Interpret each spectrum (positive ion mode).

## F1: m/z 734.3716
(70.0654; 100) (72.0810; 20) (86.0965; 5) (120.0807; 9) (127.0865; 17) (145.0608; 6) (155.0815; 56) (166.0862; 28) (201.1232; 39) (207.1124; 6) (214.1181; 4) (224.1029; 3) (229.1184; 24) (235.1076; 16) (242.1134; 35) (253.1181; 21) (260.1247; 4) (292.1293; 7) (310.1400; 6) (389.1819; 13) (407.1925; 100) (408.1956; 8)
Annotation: Ion C34H52N7O11+, likely [M+H]+ of C34H51N7O11; structure open. Elutes at 196 s.
Ranked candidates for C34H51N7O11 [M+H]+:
CC(C)CC(NC(=O)C(N)CC(=O)O)C(=O)NC(C(=O)N1CCCC1C(=O)NCC(=O)NC(CO)C(=O)NC(Cc1ccccc1)C(=O)O)C(C)C (in silico), p=0.07
CCC(C)C(NC(=O)C(N)CC(=O)O)C(=O)NC(C(=O)N1CCCC1C(=O)NCC(=O)NC(CO)C(=O)NC(Cc1ccccc1)C(=O)O)C(C)C (in silico), p=0.03
other, p=0.90
Peak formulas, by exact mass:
70.0654 C4H8N+
72.0810 C4H10N+
86.0965 C5H12N+
120.0807 C8H10N+
127.0865 C6H11N2O+
145.0608 C5H9N2O3+
155.0815 C7H11N2O2+
166.0862 C9H12NO2+
201.1232 C9H17N2O3+
207.1124 C11H15N2O2+
229.1184 C10H17N2O4+
235.1076 C12H15N2O3+
242.1134 C10H16N3O4+
253.1181 C12H17N2O4+

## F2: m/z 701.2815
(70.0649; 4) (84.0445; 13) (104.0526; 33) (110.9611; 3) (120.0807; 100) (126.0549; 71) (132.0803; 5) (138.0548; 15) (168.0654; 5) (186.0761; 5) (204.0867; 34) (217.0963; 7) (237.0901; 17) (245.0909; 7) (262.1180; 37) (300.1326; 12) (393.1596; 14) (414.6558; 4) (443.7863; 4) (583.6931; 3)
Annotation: By mass alone: 168.0654 C8H10NO3+, 138.0548 C7H8NO2+, 132.0803 C9H10N+, 126.0549 C6H8NO2+, 120.0807 C8H10N+, 84.0445 C4H6NO+. Commonly read as 120.0807 (phenylalanine immonium), though other structures fit. Elutes at 137 s.

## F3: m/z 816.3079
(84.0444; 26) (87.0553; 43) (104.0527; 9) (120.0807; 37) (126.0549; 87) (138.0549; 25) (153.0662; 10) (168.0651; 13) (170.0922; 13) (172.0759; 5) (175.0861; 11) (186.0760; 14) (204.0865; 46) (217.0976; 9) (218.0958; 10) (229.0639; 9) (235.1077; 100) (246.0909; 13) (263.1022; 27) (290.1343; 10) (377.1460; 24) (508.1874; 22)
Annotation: By mass alone: 170.0922 C7H12N3O2+, 153.0662 C7H9N2O2+, 138.0549 C7H8NO2+, 126.0549 C6H8NO2+, 120.0807 C8H10N+, 87.0553 C3H7N2O+, 84.0444 C4H6NO+. Commonly read as 120.0807 (phenylalanine immonium), 84.0444 (glutamate or glutamine fragment), though other structures fit. Elutes at 147 s.

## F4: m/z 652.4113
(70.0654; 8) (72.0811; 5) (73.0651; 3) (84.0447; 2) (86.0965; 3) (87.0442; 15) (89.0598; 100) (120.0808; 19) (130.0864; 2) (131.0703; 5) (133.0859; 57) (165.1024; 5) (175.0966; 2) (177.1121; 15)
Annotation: Likely HO-PEG14-OH, OCCOCCOCCOCCOCCOCCOCCOCCOCCOCCOCCOCCOCCOCCO (C28H58O15, [M+NH4]+). Elutes at 187 s.
Ranked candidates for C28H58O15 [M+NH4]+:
HO-PEG14-OH, OCCOCCOCCOCCOCCOCCOCCOCCOCCOCCOCCOCCOCCOCCO, p=0.83
other, p=0.17
Peak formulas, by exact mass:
87.0442 C4H7O2+
89.0598 C4H9O2+
131.0703 C6H11O3+
133.0859 C6H13O3+
177.1121 C8H17O4+

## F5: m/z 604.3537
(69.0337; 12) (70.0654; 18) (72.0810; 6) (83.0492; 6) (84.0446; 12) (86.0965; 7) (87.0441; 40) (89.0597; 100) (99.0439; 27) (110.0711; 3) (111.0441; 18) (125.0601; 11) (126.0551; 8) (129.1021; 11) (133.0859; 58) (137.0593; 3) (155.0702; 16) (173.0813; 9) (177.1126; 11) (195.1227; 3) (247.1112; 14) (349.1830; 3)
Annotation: Ion C26H54NO14+, likely [M+NH4]+ of C26H50O14; structure open. Elutes at 176 s.
Ranked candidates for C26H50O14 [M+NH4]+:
OCCOCCOCCOCCOCCOC1COC2C(OCCOCCOCCOCCOCCO)COC12 (in silico), p=0.11
OCCOCCOCCOCCOCCOCCOC1COC2C(OCCOCCOCCOCCO)COC12 (in silico), p=0.04
other, p=0.85
Peak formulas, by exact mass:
69.0337 C4H5O+
83.0492 C5H7O+
87.0441 C4H7O2+
89.0597 C4H9O2+
99.0439 C5H7O2+
111.0441 C6H7O2+
125.0601 C7H9O2+
133.0859 C6H13O3+
155.0702 C8H11O3+
173.0813 C8H13O4+
177.1126 C8H17O4+
247.1112 C18H15O+

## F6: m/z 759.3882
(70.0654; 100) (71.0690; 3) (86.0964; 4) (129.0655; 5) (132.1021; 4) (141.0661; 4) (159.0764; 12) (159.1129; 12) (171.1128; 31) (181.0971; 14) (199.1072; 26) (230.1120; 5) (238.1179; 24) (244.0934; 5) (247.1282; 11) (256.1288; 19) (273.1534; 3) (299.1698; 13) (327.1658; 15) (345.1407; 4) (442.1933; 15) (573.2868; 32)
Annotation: By mass alone: 171.1128 C8H15N2O2+, 159.1129 C7H15N2O2+, 159.0764 C6H11N2O3+, 129.0655 C5H9N2O2+, 70.0654 C4H8N+. Commonly read as 70.0654 (proline immonium), though other structures fit. Elutes at 161 s.

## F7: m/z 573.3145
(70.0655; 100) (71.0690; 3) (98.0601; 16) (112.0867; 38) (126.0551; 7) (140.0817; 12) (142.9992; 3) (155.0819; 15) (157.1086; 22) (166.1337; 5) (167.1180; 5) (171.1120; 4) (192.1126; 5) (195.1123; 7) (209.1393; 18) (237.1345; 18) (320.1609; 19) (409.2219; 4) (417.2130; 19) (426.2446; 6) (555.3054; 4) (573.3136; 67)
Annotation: [M+H]+ of C27H40N8O6; a weak lead is NC(N)=NCCCC(N)C(=O)N1CCCC1C(=O)N1CCCC1C(=O)NCC(=O)NC(Cc1ccccc1)C(=O)O or something close to it. Elutes at 129 s.
Ranked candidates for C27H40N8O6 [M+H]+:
NC(N)=NCCCC(N)C(=O)N1CCCC1C(=O)N1CCCC1C(=O)NCC(=O)NC(Cc1ccccc1)C(=O)O, p=0.64
other, p=0.36
Peak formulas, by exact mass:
70.0655 C4H8N+
98.0601 C5H8NO+
112.0867 C5H10N3+
126.0551 C6H8NO2+
140.0817 C6H10N3O+
155.0819 C7H11N2O2+
157.1086 C6H13N4O+
166.1337 C9H16N3+
167.1180 C9H15N2O+
192.1126 C10H14N3O+
195.1123 C10H15N2O2+
237.1345 C11H17N4O2+
417.2130 C21H29N4O5+ (C6H12N4O lost)
426.2446 C18H32N7O5+ (C9H9NO lost)
555.3054 C27H39N8O5+ (H2O lost)
573.3136 precursor

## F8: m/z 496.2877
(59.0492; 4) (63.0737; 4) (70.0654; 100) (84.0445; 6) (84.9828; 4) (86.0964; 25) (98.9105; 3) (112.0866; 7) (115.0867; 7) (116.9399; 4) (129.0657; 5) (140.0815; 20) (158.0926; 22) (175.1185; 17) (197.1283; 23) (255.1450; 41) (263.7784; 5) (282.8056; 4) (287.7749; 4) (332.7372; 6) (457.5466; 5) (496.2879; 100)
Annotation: Ion formula probably C22H38N7O6+. Elutes at 136 s.
Peak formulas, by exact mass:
70.0654 C4H8N+
84.0445 C4H6NO+
86.0964 C5H12N+
112.0866 C5H10N3+
115.0867 C5H11N2O+
129.0657 C5H9N2O2+
140.0815 C6H10N3O+
158.0926 C6H12N3O2+
175.1185 C6H15N4O2+
197.1283 C10H17N2O2+
255.1450 C11H19N4O3+
496.2879 precursor

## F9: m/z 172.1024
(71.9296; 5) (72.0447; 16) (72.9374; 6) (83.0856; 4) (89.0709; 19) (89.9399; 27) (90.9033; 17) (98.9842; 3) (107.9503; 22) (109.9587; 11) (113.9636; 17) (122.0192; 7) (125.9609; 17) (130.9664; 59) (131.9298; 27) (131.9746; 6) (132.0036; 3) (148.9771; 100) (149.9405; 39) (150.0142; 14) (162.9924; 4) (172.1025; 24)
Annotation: No annotation. Elutes at 102 s.

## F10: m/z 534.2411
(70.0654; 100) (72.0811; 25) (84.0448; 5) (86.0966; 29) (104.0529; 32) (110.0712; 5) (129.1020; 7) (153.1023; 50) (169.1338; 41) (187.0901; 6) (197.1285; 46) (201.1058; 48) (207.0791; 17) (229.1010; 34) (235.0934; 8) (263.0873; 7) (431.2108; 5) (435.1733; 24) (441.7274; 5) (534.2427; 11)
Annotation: Ion formula probably C22H40N5O6S2+. Elutes at 155 s.
Peak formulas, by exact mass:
70.0654 C4H8N+
72.0811 C4H10N+
84.0448 C4H6NO+
86.0966 C5H12N+
104.0529 C4H10NS+
110.0712 C5H8N3+
129.1020 C6H13N2O+
153.1023 C8H13N2O+
169.1338 C9H17N2O+
187.0901 C8H15N2OS+
197.1285 C10H17N2O2+
201.1058 C9H17N2OS+
263.0873 C10H19N2O2S2+
431.2108 C22H31N4O3S+ (H9NO3S lost)
435.1733 C17H31N4O5S2+ (C5H9NO lost)
534.2427 precursor

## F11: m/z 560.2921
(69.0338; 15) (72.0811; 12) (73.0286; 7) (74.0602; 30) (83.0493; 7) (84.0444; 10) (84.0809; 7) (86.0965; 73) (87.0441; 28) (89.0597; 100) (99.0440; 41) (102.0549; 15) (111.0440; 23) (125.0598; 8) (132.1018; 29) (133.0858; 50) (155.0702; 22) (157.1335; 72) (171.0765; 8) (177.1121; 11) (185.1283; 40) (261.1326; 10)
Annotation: Ion C24H42N5O10+, likely [M+H]+ of C24H41N5O10; structure open. A better scan would help confirm this. Elutes at 168 s.
Peak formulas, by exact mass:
69.0338 C4H5O+
72.0811 C4H10N+
73.0286 C3H5O2+
74.0602 C3H8NO+
83.0493 C5H7O+
84.0444 C4H6NO+
84.0809 C5H10N+
86.0965 C5H12N+
87.0441 C4H7O2+
89.0597 C4H9O2+
99.0440 C5H7O2+
102.0549 C4H8NO2+
111.0440 C6H7O2+
125.0598 C7H9O2+
132.1018 C6H14NO2+
133.0858 C6H13O3+
155.0702 C8H11O3+
157.1335 C8H17N2O+
171.0765 C7H11N2O3+
177.1121 C8H17O4+
185.1283 C9H17N2O2+
261.1326 C12H21O6+

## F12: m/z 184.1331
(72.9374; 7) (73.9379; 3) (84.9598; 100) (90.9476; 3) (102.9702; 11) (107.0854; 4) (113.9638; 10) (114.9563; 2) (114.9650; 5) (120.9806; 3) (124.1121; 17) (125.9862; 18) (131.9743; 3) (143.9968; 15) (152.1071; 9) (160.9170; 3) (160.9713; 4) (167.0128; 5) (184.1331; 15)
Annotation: Ion formula probably C10H18NO2+. This spectrum alone may not be enough to confirm it. Much of the strong signal is not assigned to this ion. Elutes at 118 s.

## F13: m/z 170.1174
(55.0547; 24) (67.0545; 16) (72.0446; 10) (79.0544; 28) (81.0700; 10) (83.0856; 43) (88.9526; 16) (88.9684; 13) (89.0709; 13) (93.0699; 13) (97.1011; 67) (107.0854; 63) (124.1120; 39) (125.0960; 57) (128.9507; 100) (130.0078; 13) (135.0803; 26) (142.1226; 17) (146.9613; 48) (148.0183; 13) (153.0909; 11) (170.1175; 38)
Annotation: The ion is C9H16NO2+. Elutes at 154 s.
Peak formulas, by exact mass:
55.0547 C4H7+ (C5H9NO2 lost)
67.0545 C5H7+ (C4H9NO2 lost)
72.0446 C3H6NO+ (C6H10O lost)
79.0544 C6H7+ (C3H9NO2 lost)
81.0700 C6H9+ (C3H7NO2 lost)
83.0856 C6H11+ (C3H5NO2 lost)
93.0699 C7H9+ (C2H7NO2 lost)
97.1011 C7H13+ (C2H3NO2 lost)
107.0854 C8H11+ (CH5NO2 lost)
124.1120 C8H14N+ (CH2O2 lost)
125.0960 C8H13O+ (CH3NO lost)
135.0803 C9H11O+ (H2O + NH3 lost)
142.1226 C8H16NO+ (CO lost)
153.0909 C9H13O2+ (NH3 lost)
170.1175 precursor

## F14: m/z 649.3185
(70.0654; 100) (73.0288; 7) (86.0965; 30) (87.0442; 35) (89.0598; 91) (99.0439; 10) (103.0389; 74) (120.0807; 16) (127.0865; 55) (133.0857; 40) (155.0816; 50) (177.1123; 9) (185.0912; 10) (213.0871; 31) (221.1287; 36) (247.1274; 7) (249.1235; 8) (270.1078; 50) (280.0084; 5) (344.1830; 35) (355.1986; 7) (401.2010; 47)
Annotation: Candidate ion formulas, none certain: C29H49N2O14+ (91% of fragment height). By mass alone: 155.0816 C7H11N2O2+, 133.0857 C6H13O3+, 127.0865 C6H11N2O+, 120.0807 C8H10N+, 103.0389 C4H7O3+, 99.0439 C5H7O2+, 89.0598 C4H9O2+, 87.0442 C4H7O2+, 86.0965 C5H12N+, 73.0288 C3H5O2+, 70.0654 C4H8N+. Commonly read as 133.0857 (polyethylene glycol unit), 120.0807 (phenylalanine immonium), 89.0598 (polyethylene glycol unit), though other structures fit. Elutes at 189 s.

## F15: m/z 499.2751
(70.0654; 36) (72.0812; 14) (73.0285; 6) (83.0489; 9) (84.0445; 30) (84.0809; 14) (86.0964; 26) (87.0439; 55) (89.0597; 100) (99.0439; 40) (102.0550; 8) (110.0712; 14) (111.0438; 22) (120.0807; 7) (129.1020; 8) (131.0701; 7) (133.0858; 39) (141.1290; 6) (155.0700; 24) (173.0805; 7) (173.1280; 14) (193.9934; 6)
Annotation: Candidate ion formulas, none certain: C23H39N4O8+ (100% of fragment height). By mass alone: 155.0700 C8H11O3+, 133.0858 C6H13O3+, 131.0701 C6H11O3+, 129.1020 C6H13N2O+, 120.0807 C8H10N+, 111.0438 C6H7O2+, 110.0712 C5H8N3+, 102.0550 C4H8NO2+, 99.0439 C5H7O2+, 89.0597 C4H9O2+, 87.0439 C4H7O2+, 86.0964 C5H12N+, 84.0809 C5H10N+, 84.0445 C4H6NO+, 73.0285 C3H5O2+, 72.0812 C4H10N+, 70.0654 C4H8N+. Commonly read as 133.0858 (polyethylene glycol unit), 89.0597 (polyethylene glycol unit), 86.0964 (leucine or isoleucine immonium), though other structures fit. Elutes at 164 s.

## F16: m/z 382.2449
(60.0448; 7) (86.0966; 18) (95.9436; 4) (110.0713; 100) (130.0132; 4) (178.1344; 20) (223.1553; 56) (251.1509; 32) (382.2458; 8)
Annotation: [M+H]+ of C18H31N5O4; a weak lead is CCC(C)C(NC(=O)C(NC(=O)C(N)Cc1cnc[nH]1)C(C)CC)C(=O)O or something close to it. Elutes at 106 s.
Ranked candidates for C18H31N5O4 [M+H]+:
CC(C)CC(NC(=O)C(CC(C)C)NC(=O)C(N)Cc1cnc[nH]1)C(=O)O, p=0.16
CCC(C)C(NC(=O)C(CC(C)C)NC(=O)C(N)Cc1cnc[nH]1)C(=O)O, p=0.08
CCC(C)C(NC(=O)C(NC(=O)C(N)Cc1cnc[nH]1)C(C)CC)C(=O)O, p=0.08
CCC(C)C(NC(=O)C(N)Cc1cnc[nH]1)C(=O)NC(CC(C)C)C(=O)O, p=0.06
other, p=0.62
Peak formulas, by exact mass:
60.0448 C2H6NO+
86.0966 C5H12N+
110.0713 C5H8N3+
130.0132 C4H4NO4+
178.1344 C10H16N3+
223.1553 C11H19N4O+ (C7H13NO3 lost)
251.1509 C12H19N4O2+ (C6H13NO2 lost)
382.2458 precursor

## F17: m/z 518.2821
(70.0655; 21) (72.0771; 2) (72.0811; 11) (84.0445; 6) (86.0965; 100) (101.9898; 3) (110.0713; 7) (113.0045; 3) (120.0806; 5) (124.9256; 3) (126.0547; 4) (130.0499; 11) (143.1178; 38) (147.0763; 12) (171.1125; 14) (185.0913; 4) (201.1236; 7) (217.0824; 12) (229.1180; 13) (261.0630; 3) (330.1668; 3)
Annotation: Candidate ion formulas, none certain: C22H40N5O9+ (92% of fragment height). By mass alone: 147.0763 C5H11N2O3+, 143.1178 C7H15N2O+, 130.0499 C5H8NO3+, 110.0713 C5H8N3+, 86.0965 C5H12N+, 84.0445 C4H6NO+, 72.0811 C4H10N+, 70.0655 C4H8N+. Commonly read as 86.0965 (leucine or isoleucine immonium), 70.0655 (proline immonium), though other structures fit. Elutes at 153 s.

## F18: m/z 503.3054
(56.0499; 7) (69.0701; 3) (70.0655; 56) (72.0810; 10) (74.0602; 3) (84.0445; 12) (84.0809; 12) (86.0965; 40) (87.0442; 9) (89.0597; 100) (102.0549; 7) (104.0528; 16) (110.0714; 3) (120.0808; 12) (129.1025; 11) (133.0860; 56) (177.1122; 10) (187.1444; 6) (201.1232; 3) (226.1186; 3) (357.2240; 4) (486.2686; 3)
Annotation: By mass alone: 133.0860 C6H13O3+, 129.1025 C6H13N2O+, 120.0808 C8H10N+, 102.0549 C4H8NO2+, 89.0597 C4H9O2+, 87.0442 C4H7O2+, 86.0965 C5H12N+, 84.0809 C5H10N+, 84.0445 C4H6NO+, 72.0810 C4H10N+, 70.0655 C4H8N+, 56.0499 C3H6N+. Commonly read as 133.0860 (polyethylene glycol unit), 89.0597 (polyethylene glycol unit), 86.0965 (leucine or isoleucine immonium), though other structures fit. Elutes at 172 s.

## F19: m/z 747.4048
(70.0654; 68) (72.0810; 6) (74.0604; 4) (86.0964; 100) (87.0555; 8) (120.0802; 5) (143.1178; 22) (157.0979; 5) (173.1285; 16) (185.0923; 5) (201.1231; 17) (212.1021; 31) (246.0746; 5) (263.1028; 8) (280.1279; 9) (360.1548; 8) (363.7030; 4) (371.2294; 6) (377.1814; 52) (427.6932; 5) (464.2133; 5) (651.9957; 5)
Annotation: By mass alone: 173.1285 C8H17N2O2+, 143.1178 C7H15N2O+, 120.0802 C8H10N+, 87.0555 C3H7N2O+, 86.0964 C5H12N+, 72.0810 C4H10N+, 70.0654 C4H8N+. Commonly read as 86.0964 (leucine or isoleucine immonium), 70.0654 (proline immonium), though other structures fit. Elutes at 203 s.

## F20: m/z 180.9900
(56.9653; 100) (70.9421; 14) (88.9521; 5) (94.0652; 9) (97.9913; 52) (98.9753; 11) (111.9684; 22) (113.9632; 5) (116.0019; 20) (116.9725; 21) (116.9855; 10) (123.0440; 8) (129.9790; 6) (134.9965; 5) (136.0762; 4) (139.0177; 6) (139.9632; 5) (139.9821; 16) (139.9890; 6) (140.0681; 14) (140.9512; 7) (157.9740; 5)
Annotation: Reads as inorganic or metal-containing ion. Elutes at 119 s.

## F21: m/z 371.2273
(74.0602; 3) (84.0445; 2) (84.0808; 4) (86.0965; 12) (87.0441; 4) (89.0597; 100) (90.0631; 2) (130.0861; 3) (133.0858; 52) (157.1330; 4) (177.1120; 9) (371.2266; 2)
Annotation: By mass alone: 133.0858 C6H13O3+, 89.0597 C4H9O2+, 86.0965 C5H12N+. Commonly read as 133.0858 (polyethylene glycol unit), 89.0597 (polyethylene glycol unit), though other structures fit. Elutes at 149 s.

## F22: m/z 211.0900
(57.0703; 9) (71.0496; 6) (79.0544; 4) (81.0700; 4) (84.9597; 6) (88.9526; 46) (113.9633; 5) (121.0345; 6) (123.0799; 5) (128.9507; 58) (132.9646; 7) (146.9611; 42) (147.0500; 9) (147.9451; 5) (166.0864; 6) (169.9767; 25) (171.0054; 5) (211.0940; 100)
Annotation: By mass alone: 81.0700 C6H9+, 79.0544 C6H7+, 71.0496 C4H7O+, 57.0703 C4H9+. Elutes at 181 s.

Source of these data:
Organism or sample type: Mus musculus
Mass spectrometer: Q Exactive
Study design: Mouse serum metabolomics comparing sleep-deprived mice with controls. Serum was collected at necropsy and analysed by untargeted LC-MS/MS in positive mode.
Health: healthy
Extract: methanol-water (4:1)
Treatment: control (no sleep deprivation)
Method: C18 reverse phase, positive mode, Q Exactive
Strain: C57BL/6N
Material: serum
Data set: ONR Primary - plasma
